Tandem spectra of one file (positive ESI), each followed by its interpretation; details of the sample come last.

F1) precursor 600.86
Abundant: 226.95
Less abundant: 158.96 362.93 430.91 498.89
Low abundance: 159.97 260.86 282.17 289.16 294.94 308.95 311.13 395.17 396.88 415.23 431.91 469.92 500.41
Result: Likely inorganic or metal-containing ion. This scan alone may not settle the call. Elutes at 12.8 min.

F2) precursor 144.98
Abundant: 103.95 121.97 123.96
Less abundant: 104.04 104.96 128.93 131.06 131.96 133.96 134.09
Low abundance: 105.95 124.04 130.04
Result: Likely inorganic or metal-containing ion. Elutes at 13.0 min.

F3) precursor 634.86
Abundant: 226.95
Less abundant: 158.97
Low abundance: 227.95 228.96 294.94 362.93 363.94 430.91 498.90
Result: Likely inorganic or metal-containing ion. Elutes at 13.1 min.

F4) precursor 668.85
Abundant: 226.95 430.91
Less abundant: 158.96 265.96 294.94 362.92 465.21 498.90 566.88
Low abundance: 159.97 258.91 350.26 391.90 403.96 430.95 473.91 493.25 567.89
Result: Likely inorganic or metal-containing ion. Elutes at 12.8 min.

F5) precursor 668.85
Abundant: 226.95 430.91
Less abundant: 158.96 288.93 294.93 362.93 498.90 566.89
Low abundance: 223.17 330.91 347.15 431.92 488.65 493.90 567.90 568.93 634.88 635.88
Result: Likely inorganic or metal-containing ion. Elutes at 13.2 min.

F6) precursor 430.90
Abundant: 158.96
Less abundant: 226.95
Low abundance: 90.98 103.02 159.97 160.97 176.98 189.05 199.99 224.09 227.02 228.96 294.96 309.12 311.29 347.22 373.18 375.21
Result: Likely inorganic or metal-containing ion. Elutes at 13.0 min.

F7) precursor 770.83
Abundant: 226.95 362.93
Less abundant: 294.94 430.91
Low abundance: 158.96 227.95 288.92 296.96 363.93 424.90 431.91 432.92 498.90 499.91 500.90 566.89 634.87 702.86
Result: Likely salt cluster ion: C8H13O23S2Na10+. Elutes at 13.2 min.

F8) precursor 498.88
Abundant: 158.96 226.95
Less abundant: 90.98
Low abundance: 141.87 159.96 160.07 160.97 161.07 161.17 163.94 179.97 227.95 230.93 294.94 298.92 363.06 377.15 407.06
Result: Likely inorganic or metal-containing ion. Elutes at 13.0 min.

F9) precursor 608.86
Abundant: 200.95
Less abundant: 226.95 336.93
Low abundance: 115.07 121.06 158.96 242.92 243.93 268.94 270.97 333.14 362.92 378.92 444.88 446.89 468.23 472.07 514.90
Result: Likely inorganic or metal-containing ion. This scan alone may not settle the call. Elutes at 13.2 min.

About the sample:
Sample origin: Acropora yongei
MS platform: maXis
Sample metadata: method: C18 UPLC, positive ESI, maXis Q-TOF; material: coral tissue extract; extract: 70% methanol
Dataset: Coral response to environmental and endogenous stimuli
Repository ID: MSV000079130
